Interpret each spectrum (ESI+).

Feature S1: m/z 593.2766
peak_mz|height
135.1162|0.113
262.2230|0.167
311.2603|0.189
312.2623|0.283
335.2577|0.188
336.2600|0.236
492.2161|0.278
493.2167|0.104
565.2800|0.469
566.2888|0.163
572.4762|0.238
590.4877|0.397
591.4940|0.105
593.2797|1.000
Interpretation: Mass differences fit CO to 565.2800. By mass alone: 135.1162 C10H15+. No formula scored well. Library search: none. Observed at 9.8 min.

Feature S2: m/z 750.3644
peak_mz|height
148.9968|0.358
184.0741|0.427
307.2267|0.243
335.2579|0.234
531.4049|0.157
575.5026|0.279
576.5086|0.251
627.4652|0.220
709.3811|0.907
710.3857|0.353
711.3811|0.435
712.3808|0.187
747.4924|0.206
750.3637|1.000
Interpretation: No formula scored well. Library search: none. Observed at 9.9 min.

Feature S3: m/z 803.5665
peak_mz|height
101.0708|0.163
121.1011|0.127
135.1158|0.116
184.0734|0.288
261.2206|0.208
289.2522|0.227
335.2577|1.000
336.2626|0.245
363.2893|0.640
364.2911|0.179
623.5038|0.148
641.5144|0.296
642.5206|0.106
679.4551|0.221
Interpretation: Mass differences fit C6H10O5 to 641.5144, C6H12O6 to 623.5038. By mass alone: 121.1011 C9H13+, 101.0708 C4H9N2O+. No formula scored well. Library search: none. Observed at 10.1 min.

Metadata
Source given for the study: food metagenome
Instrument: maXis
Method: dilution 1x
Material: brussel sprout
Project: GFOP - subsets - Qemistree
Keywords: food, global foodomics
